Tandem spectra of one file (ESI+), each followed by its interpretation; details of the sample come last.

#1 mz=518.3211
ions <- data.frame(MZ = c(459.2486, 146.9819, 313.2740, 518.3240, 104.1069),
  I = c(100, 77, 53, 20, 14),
  label = c("C21H41NaO7P+ (C3H9N lost)", "C2H5NaO4P+", "C19H37O3+", "C24H50NNaO7P+ (precursor)", "C5H14NO+"))
A weak lead: LPC 16:0, C24H50NO7P, [M+Na]+. Elutes at 446 s.

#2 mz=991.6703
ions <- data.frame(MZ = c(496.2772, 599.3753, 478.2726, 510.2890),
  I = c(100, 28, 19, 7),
  label = c(NA, NA, NA, "C27H46NO4P2+"))
The ion is C48H101N2O14P2+. A better scan would help confirm this. Elutes at 452 s.

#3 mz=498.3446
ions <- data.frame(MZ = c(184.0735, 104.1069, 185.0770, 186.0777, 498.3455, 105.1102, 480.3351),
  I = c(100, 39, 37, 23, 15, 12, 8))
Ion formula probably C24H51NO7P+. The selected precursor is its M+2 isotope peak. Elutes at 453 s.

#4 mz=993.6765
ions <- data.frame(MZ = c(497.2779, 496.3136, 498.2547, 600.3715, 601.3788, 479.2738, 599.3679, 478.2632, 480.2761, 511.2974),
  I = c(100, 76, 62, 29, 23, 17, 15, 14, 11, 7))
Ion formula probably C48H101N2O14P2+. The selected precursor is its M+2 isotope peak. Elutes at 455 s.

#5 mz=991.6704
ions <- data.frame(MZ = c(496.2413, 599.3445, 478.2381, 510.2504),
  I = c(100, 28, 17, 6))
Ion formula probably C48H101N2O14P2+. Elutes at 462 s.

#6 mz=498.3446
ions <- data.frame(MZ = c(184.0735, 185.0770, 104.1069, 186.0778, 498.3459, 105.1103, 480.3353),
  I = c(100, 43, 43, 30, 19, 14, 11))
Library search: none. No confident formula. Mass differences fit H2O to 480.3353. Fragments with one fitting formula: 104.1069 C5H14NO+. Elutes at 462 s.

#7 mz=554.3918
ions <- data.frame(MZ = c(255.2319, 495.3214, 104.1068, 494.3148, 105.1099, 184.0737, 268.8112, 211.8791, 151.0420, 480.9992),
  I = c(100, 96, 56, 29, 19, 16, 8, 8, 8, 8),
  label = c("C16H31O2+", "C23H48N2O7P+ (C3H9N lost)", "C5H14NO+", NA, NA, "C5H15NO4P+", NA, NA, NA, NA))
Ion formula probably C26H57N3O7P+. A better scan would help confirm this. Elutes at 464 s.

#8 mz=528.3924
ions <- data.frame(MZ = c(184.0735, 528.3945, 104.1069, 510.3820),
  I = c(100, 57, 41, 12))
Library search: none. No confident formula. Mass differences fit H2O to 510.3820. Fragments with one fitting formula: 104.1069 C5H14NO+. Elutes at 466 s.

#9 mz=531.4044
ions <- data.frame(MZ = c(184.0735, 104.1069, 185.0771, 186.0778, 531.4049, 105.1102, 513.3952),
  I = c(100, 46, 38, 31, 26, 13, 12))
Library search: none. No confident formula. Mass differences fit H2O to 513.3952. Fragments with one fitting formula: 104.1069 C5H14NO+. Elutes at 467 s.

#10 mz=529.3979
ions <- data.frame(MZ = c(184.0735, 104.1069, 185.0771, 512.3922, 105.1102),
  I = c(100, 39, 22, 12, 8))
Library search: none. Ranked ion formulas (unconfirmed): C25H58N2O7P+ (75% of fragment height). Fragments with one fitting formula: 104.1069 C5H14NO+. Elutes at 469 s.

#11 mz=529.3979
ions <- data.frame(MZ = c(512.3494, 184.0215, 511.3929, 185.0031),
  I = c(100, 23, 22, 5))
Ion formula probably C32H53N2O4+. A better scan would help confirm this. Much of the strong signal is not assigned to this ion. Elutes at 469 s.

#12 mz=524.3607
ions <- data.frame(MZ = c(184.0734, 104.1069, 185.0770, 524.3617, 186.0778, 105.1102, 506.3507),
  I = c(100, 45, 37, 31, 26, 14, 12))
The ion is C26H53NO7P+. The selected precursor is its M+2 isotope peak. Elutes at 469 s.

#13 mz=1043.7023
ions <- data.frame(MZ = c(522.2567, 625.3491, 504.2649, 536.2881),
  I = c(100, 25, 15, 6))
The ion is C52H105N2O14P2+. A better scan would help confirm this. Much of the strong signal is not assigned to this ion. Elutes at 472 s.

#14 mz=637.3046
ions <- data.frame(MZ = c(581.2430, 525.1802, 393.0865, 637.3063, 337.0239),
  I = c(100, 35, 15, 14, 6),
  label = c("C29H43O8P2+ (C4H8 lost)", "C25H35O8P2+ (C8H16 lost)", "C15H23O8P2+", "C33H51O8P2+ (precursor)", "C11H15O8P2+"))
Ion formula probably C33H51O8P2+. This ion alone may not settle the call. Elutes at 482 s.

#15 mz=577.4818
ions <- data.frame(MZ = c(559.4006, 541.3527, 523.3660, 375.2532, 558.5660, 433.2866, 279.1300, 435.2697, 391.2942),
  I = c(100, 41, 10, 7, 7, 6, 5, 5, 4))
The ion is C36H65O5+. A better scan would help confirm this. Much of the strong signal is not assigned to this ion. Elutes at 488 s.

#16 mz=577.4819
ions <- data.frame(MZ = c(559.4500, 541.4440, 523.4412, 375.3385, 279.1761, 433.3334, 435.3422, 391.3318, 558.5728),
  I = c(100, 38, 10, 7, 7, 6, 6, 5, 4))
The ion is C36H65O5+. A better scan would help confirm this. Much of the strong signal is not assigned to this ion. Elutes at 497 s.

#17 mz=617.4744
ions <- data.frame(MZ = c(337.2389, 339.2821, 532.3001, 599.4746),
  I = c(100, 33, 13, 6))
Ion formula probably C36H66NaO6+. A better scan would help confirm this. Elutes at 498 s.

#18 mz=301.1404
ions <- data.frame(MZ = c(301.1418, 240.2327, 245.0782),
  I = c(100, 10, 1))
The ion is C16H22NaO4+. This ion alone may not settle the call. Elutes at 500 s.

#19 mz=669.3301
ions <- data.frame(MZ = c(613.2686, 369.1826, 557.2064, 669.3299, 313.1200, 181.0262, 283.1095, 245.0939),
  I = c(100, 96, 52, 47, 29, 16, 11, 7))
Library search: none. Ranked ion formulas (unconfirmed): C41H46N2NaO5+ (100% of fragment height). Mass differences fit C4H8 to 613.2686. Elutes at 502 s.

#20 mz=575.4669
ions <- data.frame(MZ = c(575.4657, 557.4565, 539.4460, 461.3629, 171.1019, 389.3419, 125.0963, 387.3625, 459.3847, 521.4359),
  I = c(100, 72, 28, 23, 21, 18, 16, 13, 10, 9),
  label = c("C36H63O5+ (precursor)", "C36H61O4+ (H2O lost)", "C36H59O3+ (2 H2O lost)", "C29H49O4+ (C7H14O lost)", "C9H15O3+", "C26H45O2+ (C10H18O3 lost)", "C8H13O+", "C27H47O+ (C9H16O4 lost)", "C30H51O3+ (C6H12O2 lost)", "C36H57O2+ (3 H2O lost)"))
Ion formula probably C36H63O5+. A better scan would help confirm this. Elutes at 514 s.

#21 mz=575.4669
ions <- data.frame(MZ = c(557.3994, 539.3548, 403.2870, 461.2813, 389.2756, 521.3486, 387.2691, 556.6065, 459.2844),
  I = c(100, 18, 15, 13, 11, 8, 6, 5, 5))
Ion formula probably C36H63O5+. A better scan would help confirm this. Much of the strong signal is not assigned to this ion. Elutes at 515 s.

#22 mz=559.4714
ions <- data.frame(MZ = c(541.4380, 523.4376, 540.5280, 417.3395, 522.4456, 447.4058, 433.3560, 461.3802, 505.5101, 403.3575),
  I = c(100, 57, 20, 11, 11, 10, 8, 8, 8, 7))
The ion is C36H63O4+. A better scan would help confirm this. Much of the strong signal is not assigned to this ion. Elutes at 517 s.

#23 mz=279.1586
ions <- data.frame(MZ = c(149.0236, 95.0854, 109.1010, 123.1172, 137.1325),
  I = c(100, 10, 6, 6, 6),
  label = c("C8H5O3+ (C8H18O lost)", "C7H11+ (C9H12O4 lost)", "C8H13+ (C8H10O4 lost)", "C9H15+ (C7H8O4 lost)", "C10H17+ (C6H6O4 lost)"))
[M+H]+ of C16H22O4; a weak lead is Dibutyl phthalate, CCCCOC(=O)c1ccccc1C(=O)OCCCC or something close to it. Class: Benzene and substituted derivatives. Elutes at 518 s.
Chance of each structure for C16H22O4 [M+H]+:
  0.51 Dibutyl phthalate, CCCCOC(=O)c1ccccc1C(=O)OCCCC
  0.07 Diisobutyl phthalate, CC(C)COC(=O)c1ccccc1C(=O)OCC(C)C
  0.05 MEHP, CCCCC(CC)COC(=O)c1ccccc1C(=O)O
  0.37 other

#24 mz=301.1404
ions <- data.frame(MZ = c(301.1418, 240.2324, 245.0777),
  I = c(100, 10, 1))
Ion formula probably C16H22NaO4+. A better scan would help confirm this. Elutes at 519 s.

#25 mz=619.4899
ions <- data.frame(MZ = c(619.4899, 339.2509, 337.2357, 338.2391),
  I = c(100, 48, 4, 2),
  label = c("C36H68NaO6+ (precursor)", "C18H36NaO4+", "C18H34NaO4+", NA))
Ion formula probably C36H68NaO6+. Elutes at 524 s.

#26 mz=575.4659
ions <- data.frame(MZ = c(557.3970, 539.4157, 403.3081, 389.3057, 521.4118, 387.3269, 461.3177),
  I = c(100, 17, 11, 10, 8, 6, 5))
The ion is C36H63O5+. A better scan would help confirm this. Much of the strong signal is not assigned to this ion. Elutes at 526 s.

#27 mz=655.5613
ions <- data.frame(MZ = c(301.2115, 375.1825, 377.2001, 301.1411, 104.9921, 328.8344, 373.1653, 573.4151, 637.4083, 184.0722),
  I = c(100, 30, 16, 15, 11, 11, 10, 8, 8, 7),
  label = c("C15H29N2O4+", NA, NA, NA, NA, NA, NA, NA, NA, NA))
Ion formula probably C38H75N2O6+. A better scan would help confirm this. Elutes at 528 s.

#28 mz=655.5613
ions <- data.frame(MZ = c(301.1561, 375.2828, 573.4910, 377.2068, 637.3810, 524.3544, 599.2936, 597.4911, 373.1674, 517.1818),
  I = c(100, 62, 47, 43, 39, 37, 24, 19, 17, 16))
Ion formula probably C38H75N2O6+. A better scan would help confirm this. Elutes at 528 s.

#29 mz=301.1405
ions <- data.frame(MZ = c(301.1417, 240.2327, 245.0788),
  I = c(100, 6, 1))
The ion is C16H22NaO4+. A better scan would help confirm this. Elutes at 531 s.

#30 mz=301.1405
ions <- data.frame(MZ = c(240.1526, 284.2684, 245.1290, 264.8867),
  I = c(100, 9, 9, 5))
The ion is C16H22NaO4+. A better scan would help confirm this. Much of the strong signal is not assigned to this ion. Elutes at 531 s.

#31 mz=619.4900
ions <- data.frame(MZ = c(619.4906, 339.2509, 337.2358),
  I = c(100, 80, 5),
  label = c("C36H68NaO6+ (precursor)", "C18H36NaO4+", "C18H34NaO4+"))
Ion formula probably C36H68NaO6+. Elutes at 533 s.

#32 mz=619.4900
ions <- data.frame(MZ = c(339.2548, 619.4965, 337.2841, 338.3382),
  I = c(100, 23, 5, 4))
Ion formula probably C36H68NaO6+. A better scan would help confirm this. Elutes at 534 s.

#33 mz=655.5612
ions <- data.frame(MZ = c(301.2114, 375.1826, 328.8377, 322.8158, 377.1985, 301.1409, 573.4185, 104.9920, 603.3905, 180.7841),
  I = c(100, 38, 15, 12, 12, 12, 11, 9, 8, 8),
  label = c("C15H29N2O4+", NA, NA, NA, NA, NA, NA, NA, NA, NA))
Ion formula probably C38H75N2O6+. A better scan would help confirm this. Elutes at 536 s.

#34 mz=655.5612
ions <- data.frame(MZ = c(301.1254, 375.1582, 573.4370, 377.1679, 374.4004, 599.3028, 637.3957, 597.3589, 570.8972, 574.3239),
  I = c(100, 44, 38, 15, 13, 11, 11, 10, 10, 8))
Ion formula probably C38H75N2O6+. A better scan would help confirm this. Elutes at 537 s.

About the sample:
Sample origin: Homo sapiens
Mass spectrometer: LTQ Velos ETD
Sample: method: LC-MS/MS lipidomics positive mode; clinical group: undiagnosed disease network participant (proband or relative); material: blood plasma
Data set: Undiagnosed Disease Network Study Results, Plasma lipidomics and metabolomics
